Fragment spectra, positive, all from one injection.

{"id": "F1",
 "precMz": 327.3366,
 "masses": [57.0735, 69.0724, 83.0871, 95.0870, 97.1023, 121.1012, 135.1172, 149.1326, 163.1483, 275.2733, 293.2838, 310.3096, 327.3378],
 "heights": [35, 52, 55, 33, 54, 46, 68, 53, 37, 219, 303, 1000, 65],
 "ion": ["", "", "", "", "", "C9H13+", "C10H15+ loss of C10H28N2O", "C11H17+ loss of C9H26N2O", "", "", "", "C20H40NO+ loss of NH3", "precursor"]}
Call: C20H43N2O+; most likely C20H42N2O as [M+H]+. No structure assigned. Estimated probability 0.86. Observed at 211 s.

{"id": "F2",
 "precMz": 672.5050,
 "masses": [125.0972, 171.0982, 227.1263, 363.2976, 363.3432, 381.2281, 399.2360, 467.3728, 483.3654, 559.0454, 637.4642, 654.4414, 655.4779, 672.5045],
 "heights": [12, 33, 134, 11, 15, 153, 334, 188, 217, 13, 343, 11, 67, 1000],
 "ion": ["", "", "", "", "", "", "C21H35O7+", "C28H51O5+", "C28H51O6+ loss of C9H19NO3", "", "C37H65O8+ loss of H2O + NH3", "", "C37H67O9+ loss of NH3", "precursor"]}
Call: Tentative composition C37H70NO9+. Observed at 213 s.

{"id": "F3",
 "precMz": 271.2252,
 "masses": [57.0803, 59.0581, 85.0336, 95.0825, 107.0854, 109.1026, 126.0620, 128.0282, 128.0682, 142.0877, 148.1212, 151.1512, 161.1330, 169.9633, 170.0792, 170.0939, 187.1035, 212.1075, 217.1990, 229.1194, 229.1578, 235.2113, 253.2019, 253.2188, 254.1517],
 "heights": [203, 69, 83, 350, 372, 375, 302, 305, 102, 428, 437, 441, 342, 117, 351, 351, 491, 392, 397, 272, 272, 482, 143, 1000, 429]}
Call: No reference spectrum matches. No formula scored well. Observed at 210 s.

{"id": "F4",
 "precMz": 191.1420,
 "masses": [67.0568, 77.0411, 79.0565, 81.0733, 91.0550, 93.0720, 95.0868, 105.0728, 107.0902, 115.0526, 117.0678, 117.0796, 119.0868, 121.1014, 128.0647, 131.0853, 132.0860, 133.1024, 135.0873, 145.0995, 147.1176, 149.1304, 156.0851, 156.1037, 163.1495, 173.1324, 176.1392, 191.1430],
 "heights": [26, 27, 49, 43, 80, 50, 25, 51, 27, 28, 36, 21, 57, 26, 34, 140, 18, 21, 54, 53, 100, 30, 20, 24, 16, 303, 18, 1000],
 "ion": ["", "", "", "", "C7H7+ loss of C6H12O", "", "", "", "", "", "", "", "", "C9H13+ loss of C4H6O", "", "C10H11+ loss of C3H8O", "", "", "", "", "C11H15+ loss of C2H4O", "", "", "", "", "C13H17+ loss of H2O", "", "precursor"]}
Call: Tentative composition C13H19O+. Another ion of the same compound would help confirm this. Estimated probability 0.85. Observed at 194 s.

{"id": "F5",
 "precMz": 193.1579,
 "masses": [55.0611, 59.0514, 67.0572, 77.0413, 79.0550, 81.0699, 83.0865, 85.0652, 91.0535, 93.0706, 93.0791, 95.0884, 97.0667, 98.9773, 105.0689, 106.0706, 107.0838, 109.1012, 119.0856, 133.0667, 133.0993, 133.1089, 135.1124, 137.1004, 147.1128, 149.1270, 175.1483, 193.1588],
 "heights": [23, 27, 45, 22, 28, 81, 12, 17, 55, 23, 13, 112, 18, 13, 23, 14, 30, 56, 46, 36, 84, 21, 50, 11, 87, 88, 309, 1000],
 "ion": ["", "", "", "", "C6H7+ loss of C7H14O", "C6H9+ loss of C7H12O", "", "C5H9O+ loss of C8H12", "C7H7+ loss of C6H14O", "C7H9+ loss of C6H12O", "", "", "", "", "", "", "", "C8H13+ loss of C5H8O", "C9H11+ loss of C4H10O", "", "", "", "", "", "", "", "C13H19+ loss of H2O", "precursor"]}
Call: C13H21O+; most likely C13H20O as [M+H]+. No structure assigned. A better scan would help confirm this. Estimated probability 0.80. Observed at 195 s.

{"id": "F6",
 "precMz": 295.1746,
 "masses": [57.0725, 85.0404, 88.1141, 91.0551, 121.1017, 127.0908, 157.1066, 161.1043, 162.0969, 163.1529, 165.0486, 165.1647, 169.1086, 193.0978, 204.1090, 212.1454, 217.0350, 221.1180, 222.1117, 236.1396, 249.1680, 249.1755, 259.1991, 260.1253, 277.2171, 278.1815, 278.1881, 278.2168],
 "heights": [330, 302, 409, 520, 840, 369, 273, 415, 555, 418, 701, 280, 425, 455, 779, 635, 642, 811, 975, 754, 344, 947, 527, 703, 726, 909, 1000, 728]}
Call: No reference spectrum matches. No formula scored well. Mass differences fit HCl to 259.1991. Low-mass fragments fit 165.1647 C12H21+, 121.1017 C9H13+, 91.0551 C7H7+, 85.0404 C3H5N2O+. Often a marker: 91.0551 (benzyl or tropylium); isomers are possible. Observed at 192 s.

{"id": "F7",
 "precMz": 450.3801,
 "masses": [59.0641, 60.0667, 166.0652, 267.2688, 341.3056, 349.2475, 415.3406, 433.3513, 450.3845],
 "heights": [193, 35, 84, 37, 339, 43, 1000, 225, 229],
 "ion": ["", "", "", "", "C21H41O3+ loss of C3H11NO3", "", "C24H47O5+ loss of H2O + NH3", "C24H49O6+ loss of NH3", ""]}
Call: Tentatively 3-(2,3-Dihydroxypropoxy)-2-hydroxypropyl stearate, CCCCCCCCCCCCCCCCCC(=O)OCC(O)COCC(O)CO or a related isomer (C24H48O6, [M+NH4]+). Estimated probability 0.63. Observed at 197 s.
Candidates for C24H48O6 [M+NH4]+, with the chance of each: 3-(2,3-Dihydroxypropoxy)-2-hydroxypropyl stearate, CCCCCCCCCCCCCCCCCC(=O)OCC(O)COCC(O)CO (0.63) | CC(C)CCCCCCCCCCCCCCC(=O)OCC(O)COCC(O)CO (0.09) | CCCCCCCCCCCCCCCCCC(=O)OC(CO)COCC(O)CO (0.04) | [2-(2,3-dihydroxypropoxy)-3-hydroxypropyl] octadecanoate, CCCCCCCCCCCCCCCCCC(=O)OCC(CO)OCC(O)CO (0.04) | none of these (0.20)

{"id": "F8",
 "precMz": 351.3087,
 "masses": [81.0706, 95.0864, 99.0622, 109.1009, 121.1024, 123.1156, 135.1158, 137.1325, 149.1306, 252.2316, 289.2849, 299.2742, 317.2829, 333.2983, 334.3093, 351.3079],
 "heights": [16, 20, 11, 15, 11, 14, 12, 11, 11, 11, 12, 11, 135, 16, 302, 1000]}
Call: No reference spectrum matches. No formula scored well. Low-mass fragments fit 109.1009 C8H13+, 95.0864 C7H11+, 81.0706 C6H9+. Observed at 189 s.

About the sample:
Source: Homo sapiens
Strain: GSC 8-11
Genotype: ACADM knockdown (shACADM6)
Material: cultured cells
Project: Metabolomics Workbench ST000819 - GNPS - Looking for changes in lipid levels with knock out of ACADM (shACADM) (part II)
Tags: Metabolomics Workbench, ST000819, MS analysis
